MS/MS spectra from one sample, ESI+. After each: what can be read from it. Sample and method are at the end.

{"Id": "F1", "SelectedIonMz": 593.3316, "CollisionEnergy": 27.5, "mass_to_charge": [207.1380, 123.1170, 85.0290, 351.1804, 189.1273, 95.0860, 147.1167, 119.0857, 333.1694, 369.1908, 109.1016, 225.1484, 105.0704, 149.0959, 123.0806, 69.0343, 121.1016, 127.0390, 81.0706, 125.0598, 67.0551, 93.0703], "y": [100, 67, 66, 61, 57, 49, 46, 42, 36, 28, 28, 27, 27, 23, 21, 21, 19, 18, 17, 15, 14, 13], "assignment": ["C13H19O2+", "C9H15+", "C4H5O2+", "C19H27O6+", "C13H17O+", "C7H11+", "C11H15+", "C9H11+", "C19H25O5+", "C19H29O7+", "C8H13+", "C13H21O3+", "C8H9+", "C10H13O+", "C8H11O+", "C4H5O+", "C9H13+", "C6H7O3+", "C6H9+", "C7H9O2+", "C5H7+", "C7H9+"]}
Interpretation: Ion formula probably C32H49O10+. Confidence 0.81.

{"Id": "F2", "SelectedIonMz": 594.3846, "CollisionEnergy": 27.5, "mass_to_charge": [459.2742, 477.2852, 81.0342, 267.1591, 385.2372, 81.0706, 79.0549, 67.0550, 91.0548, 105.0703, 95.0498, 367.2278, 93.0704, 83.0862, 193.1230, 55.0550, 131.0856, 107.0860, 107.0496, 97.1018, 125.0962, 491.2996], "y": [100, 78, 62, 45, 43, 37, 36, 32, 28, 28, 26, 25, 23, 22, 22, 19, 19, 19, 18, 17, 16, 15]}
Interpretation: By mass alone: 131.0856 C10H11+, 125.0962 C8H13O+, 107.0860 C8H11+, 107.0496 C7H7O+, 105.0703 C8H9+, 93.0704 C7H9+, 91.0548 C7H7+. Possible markers: 91.0548 (benzyl or tropylium). No formula scored well. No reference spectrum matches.

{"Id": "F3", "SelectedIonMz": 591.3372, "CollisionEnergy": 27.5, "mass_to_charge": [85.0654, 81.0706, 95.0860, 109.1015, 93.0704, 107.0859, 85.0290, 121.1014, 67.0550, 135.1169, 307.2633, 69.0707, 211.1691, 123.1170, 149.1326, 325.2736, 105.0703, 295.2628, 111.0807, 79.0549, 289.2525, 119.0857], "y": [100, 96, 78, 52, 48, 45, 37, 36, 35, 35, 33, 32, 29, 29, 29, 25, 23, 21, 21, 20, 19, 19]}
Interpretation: By mass alone: 149.1326 C11H17+, 135.1169 C10H15+, 123.1170 C9H15+, 121.1014 C9H13+, 119.0857 C9H11+, 111.0807 C7H11O+, 109.1015 C8H13+, 107.0859 C8H11+, 105.0703 C8H9+, 95.0860 C7H11+, 93.0704 C7H9+. No formula scored well. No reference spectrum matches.

{"Id": "F4", "SelectedIonMz": 584.3583, "CollisionEnergy": 27.5, "mass_to_charge": [229.1224, 201.1638, 247.1329, 183.1170, 143.0857, 145.1013, 105.0703, 201.1275, 159.1170, 131.0857, 107.0859, 95.0861, 119.0859, 168.0935, 157.1015, 93.0704, 117.0702, 81.0705, 173.1328, 91.0547, 133.1013, 187.1119], "y": [100, 63, 57, 54, 47, 40, 35, 33, 32, 32, 29, 21, 20, 20, 18, 18, 18, 18, 17, 16, 16, 13], "assignment": ["C15H17O2+", "C15H21+", "C15H19O3+", "C14H15+", "C11H11+", "C11H13+", "C8H9+", "C14H17O+", "C12H15+", "C10H11+", "C8H11+", "C7H11+", "C9H11+", "C13H12+•", "C12H13+", "C7H9+", "C9H9+", "C6H9+", "C13H17+", "C7H7+", "C10H13+", "C13H15O+"]}
Interpretation: Ion formula probably C34H50NO7+. Confidence 0.61.

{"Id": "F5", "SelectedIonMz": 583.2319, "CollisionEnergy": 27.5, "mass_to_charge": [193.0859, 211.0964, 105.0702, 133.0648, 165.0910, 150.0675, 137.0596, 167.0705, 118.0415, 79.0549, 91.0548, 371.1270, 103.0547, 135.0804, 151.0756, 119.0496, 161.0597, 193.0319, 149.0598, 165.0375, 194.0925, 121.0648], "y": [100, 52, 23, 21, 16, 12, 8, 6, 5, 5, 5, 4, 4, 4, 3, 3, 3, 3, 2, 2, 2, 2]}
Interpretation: Ranked ion formulas (unconfirmed): C35H35O8+ (88% of fragment height). The first would be C35H34O8 as [M+H]+. Assuming C35H35O8+: fragment formulas: 211.0964 C11H15O4+, 193.0859 C11H13O3+, 167.0705 C9H11O3+, 165.0910 C10H13O2+, 137.0596 C8H9O2+, 133.0648 C9H9O+, 105.0702 C8H9+, 91.0548 C7H7+, 79.0549 C6H7+. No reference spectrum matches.

{"Id": "F6", "SelectedIonMz": 583.2174, "CollisionEnergy": 27.5, "mass_to_charge": [151.0390, 191.0702, 137.0597, 131.0492, 163.0753, 181.0496, 103.0546, 387.1432, 167.0703, 263.0916, 148.0518, 355.1172, 67.0551, 175.0754, 107.0495, 95.0498, 97.0653, 81.0342, 133.0647, 91.0546, 209.0802, 233.0807], "y": [100, 90, 63, 28, 19, 19, 19, 17, 17, 9, 9, 9, 8, 7, 6, 6, 5, 5, 5, 5, 5, 5], "assignment": ["C8H7O3+", "C11H11O3+", "C8H9O2+", "C9H7O+", "C10H11O2+", "C9H9O4+", "C8H7+", "C21H23O7+", "C9H11O3+", "C14H15O5+", "", "C20H19O6+", "C5H7+", "C11H11O2+", "C7H7O+", "C6H7O+", "C6H9O+", "C5H5O+", "C9H9O+", "C7H7+", "C11H13O4+", "C13H13O4+"]}
Interpretation: Likely formula C31H34O11 ([M+H]+, ion C31H35O11+). Likely class: Furanoid lignans. Confidence 0.83.

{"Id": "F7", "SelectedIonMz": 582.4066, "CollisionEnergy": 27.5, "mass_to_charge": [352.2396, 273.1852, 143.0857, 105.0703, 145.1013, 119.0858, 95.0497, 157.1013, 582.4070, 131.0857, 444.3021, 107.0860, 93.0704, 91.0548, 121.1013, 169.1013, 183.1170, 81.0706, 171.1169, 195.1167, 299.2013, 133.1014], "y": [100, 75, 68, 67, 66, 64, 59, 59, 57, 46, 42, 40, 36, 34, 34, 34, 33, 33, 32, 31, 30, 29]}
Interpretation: By mass alone: 171.1169 C13H15+, 169.1013 C13H13+, 157.1013 C12H13+, 145.1013 C11H13+, 143.0857 C11H11+, 133.1014 C10H13+, 131.0857 C10H11+, 121.1013 C9H13+, 119.0858 C9H11+, 107.0860 C8H11+, 105.0703 C8H9+, 95.0497 C6H7O+, 93.0704 C7H9+, 91.0548 C7H7+. Possible markers: 91.0548 (benzyl or tropylium). No formula scored well. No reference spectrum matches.

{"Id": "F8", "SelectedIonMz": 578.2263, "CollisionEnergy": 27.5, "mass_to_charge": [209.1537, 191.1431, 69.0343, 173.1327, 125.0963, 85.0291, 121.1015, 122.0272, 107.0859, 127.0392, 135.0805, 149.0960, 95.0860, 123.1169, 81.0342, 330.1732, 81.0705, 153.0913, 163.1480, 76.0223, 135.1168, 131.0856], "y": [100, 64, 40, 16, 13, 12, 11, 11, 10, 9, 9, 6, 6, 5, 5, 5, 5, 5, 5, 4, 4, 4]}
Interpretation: By mass alone: 173.1327 C13H17+, 149.0960 C10H13O+, 135.0805 C9H11O+, 127.0392 C6H7O3+, 125.0963 C8H13O+, 123.1169 C9H15+, 121.1015 C9H13+, 107.0859 C8H11+, 95.0860 C7H11+. No formula scored well. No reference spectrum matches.

{"Id": "F9", "SelectedIonMz": 579.1706, "CollisionEnergy": 27.5, "mass_to_charge": [331.0811, 301.0706, 85.0290, 71.0499, 316.0574, 167.0340, 69.0343, 81.0340, 127.0390, 129.0547, 97.0290, 109.0288, 397.0914, 87.0083, 288.0636, 159.0286, 258.0533, 57.0342, 97.0652, 343.0811, 105.0185, 367.0803], "y": [100, 77, 25, 17, 13, 10, 8, 6, 6, 5, 5, 4, 4, 4, 4, 3, 3, 3, 3, 3, 3, 3], "assignment": ["C17H15O7+", "C16H13O6+", "C4H5O2+", "C4H7O+", "C16H12O7+•", "C8H7O4+", "C4H5O+", "C5H5O+", "C6H7O3+", "C6H9O3+", "C5H5O2+", "C6H5O2+", "C21H17O8+", "", "", "", "", "", "", "", "", ""]}
Interpretation: [M+H]+ of C27H30O14; probably COc1cc(O)c2c(=O)c(OC3OC(CO)C(O)C3OC3OC(C)C(O)C(O)C3O)c(-c3ccc(O)cc3)oc2c1 or a near isomer. Confidence 0.74.
Candidates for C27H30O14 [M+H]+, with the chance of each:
- 0.07 COc1cc(O)c2c(=O)c(OC3OCC(O)C(O)C3OC3OC(C)C(O)C(O)C3O)c(-c3ccc(O)cc3)oc2c1
- 0.06 COc1cc(O)c2c(=O)c(OC3OC(CO)C(O)C3OC3OC(C)C(O)C(O)C3O)c(-c3ccc(O)cc3)oc2c1
- 0.87 other

{"Id": "F10", "SelectedIonMz": 577.4094, "CollisionEnergy": 27.5, "mass_to_charge": [67.0550, 81.0705, 79.0549, 93.0704, 105.0703, 95.0860, 91.0547, 545.3834, 55.0551, 519.3676, 527.3729, 227.1279, 577.4135, 107.0859, 69.0707, 131.0857, 97.1017, 109.1014, 83.0862, 125.0962, 119.0856, 133.1013], "y": [100, 91, 65, 63, 60, 57, 54, 53, 52, 50, 49, 45, 43, 40, 37, 36, 36, 34, 33, 32, 31, 27], "assignment": ["C5H7+", "C6H9+", "C6H7+", "C7H9+", "C8H9+", "C7H11+", "C7H7+", "C33H53O6+", "C4H7+", "C31H51O6+", "C33H51O5+", "C12H19O4+", "C34H57O7+ (precursor)", "C8H11+", "C5H9+", "C10H11+", "C7H13+", "C8H13+", "C6H11+", "C8H13O+", "C9H11+", "C10H13+"]}
Interpretation: Likely formula C34H56O7 ([M+H]+, ion C34H57O7+). Confidence 0.75.

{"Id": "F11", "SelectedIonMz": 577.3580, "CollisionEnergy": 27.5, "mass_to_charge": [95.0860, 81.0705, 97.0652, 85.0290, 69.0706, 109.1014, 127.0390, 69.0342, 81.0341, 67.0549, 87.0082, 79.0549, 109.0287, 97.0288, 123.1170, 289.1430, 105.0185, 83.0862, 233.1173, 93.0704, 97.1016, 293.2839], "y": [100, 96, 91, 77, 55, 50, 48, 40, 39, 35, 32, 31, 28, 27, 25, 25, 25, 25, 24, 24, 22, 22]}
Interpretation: By mass alone: 127.0390 C6H7O3+, 123.1170 C9H15+, 109.1014 C8H13+, 109.0287 C6H5O2+, 105.0185 C3H5O4+, 97.1016 C7H13+, 97.0652 C6H9O+, 97.0288 C5H5O2+, 95.0860 C7H11+, 93.0704 C7H9+, 87.0082 C3H3O3+, 85.0290 C4H5O2+. No formula scored well. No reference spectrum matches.

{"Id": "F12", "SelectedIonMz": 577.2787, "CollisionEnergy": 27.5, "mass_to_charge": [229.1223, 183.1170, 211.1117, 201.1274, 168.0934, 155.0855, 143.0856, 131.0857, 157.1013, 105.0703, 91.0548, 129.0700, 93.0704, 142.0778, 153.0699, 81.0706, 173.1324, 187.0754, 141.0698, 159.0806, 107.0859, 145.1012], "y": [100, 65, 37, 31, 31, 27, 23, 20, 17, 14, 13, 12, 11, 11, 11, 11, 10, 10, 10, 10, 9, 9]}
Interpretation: Ranked ion formulas (unconfirmed): C34H41O8+ (96% of fragment height). Assuming C34H41O8+: assigned ions: 229.1223 C15H17O2+, 211.1117 C15H15O+, 201.1274 C14H17O+, 187.0754 C12H11O2+, 183.1170 C14H15+, 173.1324 C13H17+, 159.0806 C11H11O+, 157.1013 C12H13+, 155.0855 C12H11+, 153.0699 C12H9+, 145.1012 C11H13+, 143.0856 C11H11+, 141.0698 C11H9+, 131.0857 C10H11+, 129.0700 C10H9+, 107.0859 C8H11+, 105.0703 C8H9+, 93.0704 C7H9+, 91.0548 C7H7+, 81.0706 C6H9+. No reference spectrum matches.

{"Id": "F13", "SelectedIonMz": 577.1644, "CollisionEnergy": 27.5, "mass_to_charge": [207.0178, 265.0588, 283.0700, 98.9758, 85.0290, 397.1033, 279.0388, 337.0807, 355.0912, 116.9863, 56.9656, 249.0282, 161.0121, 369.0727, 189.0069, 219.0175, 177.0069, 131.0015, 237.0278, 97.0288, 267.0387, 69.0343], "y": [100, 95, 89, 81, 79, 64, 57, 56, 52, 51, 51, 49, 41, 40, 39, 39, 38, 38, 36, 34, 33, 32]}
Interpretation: By mass alone: 97.0288 C5H5O2+. No formula scored well. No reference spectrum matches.

{"Id": "F14", "SelectedIonMz": 576.4469, "CollisionEnergy": 27.5, "mass_to_charge": [267.1593, 313.2740, 81.0342, 505.3894, 57.0706, 81.0704, 71.0862, 193.1230, 95.0859, 95.0496, 67.0549, 83.0862, 69.0705, 91.0546, 85.1019, 57.0344, 439.0846, 412.4574, 109.1015, 348.7678, 129.0701, 79.0549], "y": [100, 91, 62, 62, 23, 22, 21, 20, 20, 19, 17, 16, 14, 13, 12, 11, 8, 8, 8, 8, 8, 8], "assignment": ["C15H23O4+", "C19H37O3+", "C5H5O+", "C31H53O5+", "C4H9+", "C6H9+", "C5H11+", "C12H17O2+", "C7H11+", "C6H7O+", "C5H7+", "C6H11+", "C5H9+", "C7H7+", "C6H13+", "C3H5O+", "", "", "C8H13+", "", "C10H9+", "C6H7+"]}
Interpretation: Ion formula probably C31H62NO8+.

{"Id": "F15", "SelectedIonMz": 576.3531, "CollisionEnergy": 27.5, "mass_to_charge": [107.0859, 159.1169, 105.0704, 93.0704, 91.0547, 81.0705, 119.0857, 131.0857, 157.1013, 121.1014, 79.0550, 125.0963, 133.1010, 175.1116, 95.0860, 145.1016, 87.0448, 147.1168, 149.0965, 67.0551, 109.1014, 161.0964], "y": [100, 84, 82, 74, 69, 66, 62, 59, 54, 51, 43, 40, 38, 36, 36, 35, 34, 33, 32, 31, 31, 28], "assignment": ["C8H11+", "C12H15+", "C8H9+", "C7H9+", "C7H7+", "C6H9+", "C9H11+", "C10H11+", "C12H13+", "C9H13+", "C6H7+", "C8H13O+", "C10H13+", "C12H15O+", "C7H11+", "C11H13+", "C4H7O2+", "C11H15+", "C10H13O+", "C5H7+", "C8H13+", "C11H13O+"]}
Interpretation: [M+NH4]+ of C32H46O8; a weak lead is CC1=CCC2CC(CC3(CCC(C)C(CCO)O3)O2)OC(=O)C2C=C(C)C(O)C3OCC(=CC=CC(C)C1)C23O or something close to it. Confidence 0.50.

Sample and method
Species named by the depositors: Liriodendron chinense
Instrument: Q Exactive
Title: Reference metabolome of Liriodendron chinense, several tissues, redundant spectra removed
